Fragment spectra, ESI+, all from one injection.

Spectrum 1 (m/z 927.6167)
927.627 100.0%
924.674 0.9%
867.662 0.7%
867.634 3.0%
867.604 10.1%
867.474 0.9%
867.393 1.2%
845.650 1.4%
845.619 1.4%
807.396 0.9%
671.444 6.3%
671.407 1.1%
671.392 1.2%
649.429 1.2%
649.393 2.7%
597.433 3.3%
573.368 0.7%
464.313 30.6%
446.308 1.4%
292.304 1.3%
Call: Tentatively the lipid LPE O-18:2 (C23H46NO6P, [2M+H]+). This ion alone may not settle the call. Elutes at 136 s.

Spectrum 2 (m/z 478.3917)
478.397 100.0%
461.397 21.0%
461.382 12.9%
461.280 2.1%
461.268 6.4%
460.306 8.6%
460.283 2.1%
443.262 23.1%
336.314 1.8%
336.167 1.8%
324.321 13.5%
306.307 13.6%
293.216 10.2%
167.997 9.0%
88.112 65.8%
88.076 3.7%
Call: Fragments with one fitting formula: 88.112 C5H14N+, 88.076 C4H10NO+. Formula: undetermined. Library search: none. Elutes at 159 s.

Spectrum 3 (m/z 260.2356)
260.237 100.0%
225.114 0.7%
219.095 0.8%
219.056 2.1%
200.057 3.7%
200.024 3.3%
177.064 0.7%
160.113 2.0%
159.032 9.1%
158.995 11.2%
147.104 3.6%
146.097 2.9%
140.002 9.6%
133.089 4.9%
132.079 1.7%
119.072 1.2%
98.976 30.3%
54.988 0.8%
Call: Fragments with one fitting formula: 146.097 C10H12N+. Formula: undetermined. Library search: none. Elutes at 196 s.

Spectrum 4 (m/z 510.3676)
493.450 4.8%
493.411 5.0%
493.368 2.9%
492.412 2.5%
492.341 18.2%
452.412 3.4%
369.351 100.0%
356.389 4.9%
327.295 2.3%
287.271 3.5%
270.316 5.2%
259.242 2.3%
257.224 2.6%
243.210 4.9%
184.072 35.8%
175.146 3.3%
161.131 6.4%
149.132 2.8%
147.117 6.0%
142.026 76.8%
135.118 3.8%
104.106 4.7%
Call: Mass differences fit C2H8NO4P to 369.351. Fragments with one fitting formula: 147.117 C11H15+. Candidate ion formulas, none certain: C31H48N3O3+ 0.10. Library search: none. Elutes at 216 s.

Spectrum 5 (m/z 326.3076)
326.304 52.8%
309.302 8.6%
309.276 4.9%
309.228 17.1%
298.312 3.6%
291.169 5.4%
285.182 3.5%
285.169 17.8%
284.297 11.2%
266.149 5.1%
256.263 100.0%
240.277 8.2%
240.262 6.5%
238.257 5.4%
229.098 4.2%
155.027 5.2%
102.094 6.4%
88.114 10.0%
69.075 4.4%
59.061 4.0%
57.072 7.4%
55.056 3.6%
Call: Composition C20H40NO2+; not identified further. This scan alone may not settle the call. Elutes at 235 s.
Peaks: m/z 256.263 C16H34NO+ (C4H6O lost); m/z 309.276 C20H37O2+ (NH3 lost); m/z 326.304 precursor

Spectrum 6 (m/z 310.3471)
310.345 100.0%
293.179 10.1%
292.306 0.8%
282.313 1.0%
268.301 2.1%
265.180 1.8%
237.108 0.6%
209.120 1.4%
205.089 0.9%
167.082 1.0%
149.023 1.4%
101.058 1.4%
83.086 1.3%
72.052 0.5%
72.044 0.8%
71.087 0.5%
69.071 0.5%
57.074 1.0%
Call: Mass differences fit C3H6 to 268.301. Fragments with one fitting formula: 83.086 C6H11+, 72.044 C3H6NO+. Formula: undetermined. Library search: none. Elutes at 253 s.

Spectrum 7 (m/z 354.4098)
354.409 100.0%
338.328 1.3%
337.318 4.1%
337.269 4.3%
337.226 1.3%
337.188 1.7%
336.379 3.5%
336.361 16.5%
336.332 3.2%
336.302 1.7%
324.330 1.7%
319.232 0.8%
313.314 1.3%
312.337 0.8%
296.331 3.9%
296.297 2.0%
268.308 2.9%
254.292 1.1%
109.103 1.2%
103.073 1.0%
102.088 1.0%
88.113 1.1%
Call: Best ion formula, uncertain: C24H52N+. Elutes at 256 s.

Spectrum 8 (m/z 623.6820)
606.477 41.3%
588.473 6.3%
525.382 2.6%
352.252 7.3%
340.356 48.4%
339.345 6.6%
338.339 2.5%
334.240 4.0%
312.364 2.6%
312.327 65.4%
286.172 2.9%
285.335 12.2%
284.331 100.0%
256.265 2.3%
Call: Candidate ion formulas, none certain: C41H87N2O+ 0.33. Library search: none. Elutes at 263 s.

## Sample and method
Sample origin: Mus musculus
Treatment: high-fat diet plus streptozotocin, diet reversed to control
Material: dorsal root ganglia
Strain: C57BL/6
Time: 24 weeks of age
Title: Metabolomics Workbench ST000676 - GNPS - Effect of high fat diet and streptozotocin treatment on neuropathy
Keywords: Metabolomics Workbench, ST000676, MS analysis
MassIVE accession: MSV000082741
